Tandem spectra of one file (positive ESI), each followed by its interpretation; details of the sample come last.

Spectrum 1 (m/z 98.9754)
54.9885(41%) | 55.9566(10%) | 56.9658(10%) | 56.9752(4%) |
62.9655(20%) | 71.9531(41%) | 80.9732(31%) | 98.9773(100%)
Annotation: Likely inorganic or metal-containing ion. Elutes at 4.2 min.

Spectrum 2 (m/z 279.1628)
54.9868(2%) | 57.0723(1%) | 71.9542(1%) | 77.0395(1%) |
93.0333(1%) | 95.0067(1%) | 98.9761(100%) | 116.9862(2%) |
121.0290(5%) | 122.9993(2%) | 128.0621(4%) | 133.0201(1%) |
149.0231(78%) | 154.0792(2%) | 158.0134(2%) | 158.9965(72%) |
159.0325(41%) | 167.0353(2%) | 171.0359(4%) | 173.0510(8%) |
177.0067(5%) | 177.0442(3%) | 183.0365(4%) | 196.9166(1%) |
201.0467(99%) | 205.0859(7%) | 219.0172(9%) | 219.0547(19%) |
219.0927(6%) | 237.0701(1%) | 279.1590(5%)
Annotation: Likely calcium adduct ion: CaC13H28O2Na+. Elutes at 2.5 min.

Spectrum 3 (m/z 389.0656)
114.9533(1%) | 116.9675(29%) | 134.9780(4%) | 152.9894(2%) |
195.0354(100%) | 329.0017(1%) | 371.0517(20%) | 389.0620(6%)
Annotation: Possibly a dimer of the ion at 195.0354. Elutes at 1.7 min.

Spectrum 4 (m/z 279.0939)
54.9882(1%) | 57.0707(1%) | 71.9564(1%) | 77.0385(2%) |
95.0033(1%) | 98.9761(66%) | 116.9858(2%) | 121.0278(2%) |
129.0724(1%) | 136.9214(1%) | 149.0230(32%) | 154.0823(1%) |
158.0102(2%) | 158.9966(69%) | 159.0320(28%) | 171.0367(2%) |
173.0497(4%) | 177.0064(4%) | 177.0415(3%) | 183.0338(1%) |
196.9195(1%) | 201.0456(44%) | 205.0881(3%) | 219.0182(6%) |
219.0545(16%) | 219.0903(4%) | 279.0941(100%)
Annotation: Composition C18H16OP+; not identified further. Much of the strong signal is not assigned to this ion. Elutes at 1.5 min.

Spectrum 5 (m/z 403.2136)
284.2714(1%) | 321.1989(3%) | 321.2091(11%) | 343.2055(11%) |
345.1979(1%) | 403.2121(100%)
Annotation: Tentative formulas, best first: C23H32ClN2O2+ (91% of fragment height). Elutes at 2.5 min.

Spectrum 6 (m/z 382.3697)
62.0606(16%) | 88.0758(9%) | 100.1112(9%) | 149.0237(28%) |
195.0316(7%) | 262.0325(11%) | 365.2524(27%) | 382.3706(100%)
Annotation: Best ion formula, uncertain: C24H48NO2+. This scan alone may not settle the call. Elutes at 4.5 min.

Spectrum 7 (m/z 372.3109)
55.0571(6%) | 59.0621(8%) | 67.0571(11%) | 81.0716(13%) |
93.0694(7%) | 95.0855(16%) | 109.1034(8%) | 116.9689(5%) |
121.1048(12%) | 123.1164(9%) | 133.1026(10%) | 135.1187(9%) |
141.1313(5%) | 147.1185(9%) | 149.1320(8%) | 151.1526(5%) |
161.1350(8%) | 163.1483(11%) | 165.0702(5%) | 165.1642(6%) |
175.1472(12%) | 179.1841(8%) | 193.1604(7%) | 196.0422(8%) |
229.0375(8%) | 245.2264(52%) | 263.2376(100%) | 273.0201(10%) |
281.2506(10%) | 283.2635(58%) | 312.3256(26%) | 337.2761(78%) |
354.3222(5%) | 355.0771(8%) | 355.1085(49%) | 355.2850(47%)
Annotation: Precursor loses NH3 to 355.2850, H2O + NH3 to 337.2761, C3H9NO2 to 281.2506. Tentative formulas, best first: C21H42NO4+ (62% of fragment height). Under C21H42NO4+: fragment formulas: 355.2850 C21H39O4+, 337.2761 C21H37O3+, 283.2635 C18H35O2+, 263.2376 C18H31O+, 245.2264 C18H29+, 175.1472 C13H19+, 165.1642 C12H21+, 163.1483 C12H19+, 149.1320 C11H17+, 123.1164 C9H15+, 95.0855 C7H11+, 93.0694 C7H9+. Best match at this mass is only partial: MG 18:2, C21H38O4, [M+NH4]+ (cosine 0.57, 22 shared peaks). Elutes at 2.4 min.

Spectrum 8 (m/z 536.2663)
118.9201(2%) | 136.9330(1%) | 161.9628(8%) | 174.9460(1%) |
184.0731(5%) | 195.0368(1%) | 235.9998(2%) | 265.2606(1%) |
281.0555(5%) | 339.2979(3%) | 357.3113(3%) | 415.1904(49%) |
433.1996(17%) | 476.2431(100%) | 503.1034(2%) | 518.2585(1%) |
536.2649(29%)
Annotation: Tentative formulas, best first: C26H43NNaO7S+ (88% of fragment height). Elutes at 2.1 min.

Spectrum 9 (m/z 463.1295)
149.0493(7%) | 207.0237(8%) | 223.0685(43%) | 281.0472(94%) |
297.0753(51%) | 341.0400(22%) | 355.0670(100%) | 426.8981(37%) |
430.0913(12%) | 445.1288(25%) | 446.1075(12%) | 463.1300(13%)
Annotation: Tentative formulas, best first: C16H23N4O12+ (72% of fragment height). Elutes at 2.2 min.

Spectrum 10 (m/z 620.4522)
95.0890(1%) | 109.1038(2%) | 121.1010(3%) C9H13+ | 123.1152(4%) |
133.0995(2%) | 135.1159(9%) C10H15+ | 137.1293(3%) | 149.1315(4%) C11H17+ |
163.1473(3%) C12H19+ | 175.1476(6%) C13H19+ | 177.1621(5%) | 187.1462(4%) |
191.1748(3%) | 215.1741(3%) | 217.1911(3%) | 229.1937(1%) |
231.2087(1%) | 233.2265(2%) C17H29+ | 271.2377(12%) | 272.9243(1%) |
339.2995(4%) | 409.3846(28%) C30H49+ | 455.3039(8%) C25H43O7+ loss of C11H19N | 525.2228(17%) |
537.2601(3%) | 558.2155(2%) | 620.4476(100%) C36H62NO7+ precursor
Annotation: Best ion formula, uncertain: C36H62NO7+. Elutes at 2.8 min.

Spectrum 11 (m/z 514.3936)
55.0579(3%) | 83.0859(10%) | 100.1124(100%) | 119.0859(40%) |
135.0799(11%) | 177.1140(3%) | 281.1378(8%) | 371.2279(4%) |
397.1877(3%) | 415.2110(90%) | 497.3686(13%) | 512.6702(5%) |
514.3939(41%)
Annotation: Precursor loses NH3 to 497.3686. Low-mass fragments fit 119.0859 C9H11+, 100.1124 C6H14N+, 83.0859 C6H11+. Elutes at 1.0 min.

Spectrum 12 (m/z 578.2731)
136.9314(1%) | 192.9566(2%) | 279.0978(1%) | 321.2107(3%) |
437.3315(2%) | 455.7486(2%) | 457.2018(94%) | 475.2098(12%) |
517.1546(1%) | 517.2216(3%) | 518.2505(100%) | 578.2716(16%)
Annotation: Tentative formulas, best first: C33H40NO8+ (79% of fragment height). Elutes at 2.0 min.

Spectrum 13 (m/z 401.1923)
59.0610(1%) | 85.0318(1%) | 88.0752(1%) | 107.0899(1%) |
141.0493(1%) | 149.0240(1%) C8H5O3+ | 161.0975(1%) C11H13O+ | 175.1075(1%) |
195.0298(1%) C9H7O5+ | 284.2121(1%) | 289.0663(12%) C13H14NaO6+ loss of C8H16 | 301.1322(1%) |
383.3184(2%) | 401.1927(100%) C21H30NaO6+ precursor
Annotation: Best ion formula, uncertain: C21H30NaO6+. This scan alone may not settle the call. Elutes at 2.6 min.
Candidates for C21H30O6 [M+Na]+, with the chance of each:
  CCCCCCCCCC(=CC1=C(C)C(=O)C(OC)=C(OC)C1=O)C(=O)O 0.14
  something else 0.86

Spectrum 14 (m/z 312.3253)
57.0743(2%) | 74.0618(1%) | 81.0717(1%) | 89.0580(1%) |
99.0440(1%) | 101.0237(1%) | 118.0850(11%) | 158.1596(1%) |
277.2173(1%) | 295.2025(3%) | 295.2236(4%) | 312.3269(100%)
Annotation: Best ion formula, uncertain: C20H42NO+. The call may need more than this one scan. Elutes at 4.5 min.

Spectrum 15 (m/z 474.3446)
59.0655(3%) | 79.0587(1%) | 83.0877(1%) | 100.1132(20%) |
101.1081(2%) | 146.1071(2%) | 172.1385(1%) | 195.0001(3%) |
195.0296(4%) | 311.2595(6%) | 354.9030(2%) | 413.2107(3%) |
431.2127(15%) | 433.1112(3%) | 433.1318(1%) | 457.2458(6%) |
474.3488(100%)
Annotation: Low-mass fragments fit 101.1081 C5H13N2+, 100.1132 C6H14N+. Elutes at 1.4 min.

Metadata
Organism: Mus musculus
Genotype: wild type
Time: 36 weeks of age
Method: QTOF positive mode
Material: sciatic nerve
Strain: BL6 (C57BL/6J)
Treatment: control diet
Project: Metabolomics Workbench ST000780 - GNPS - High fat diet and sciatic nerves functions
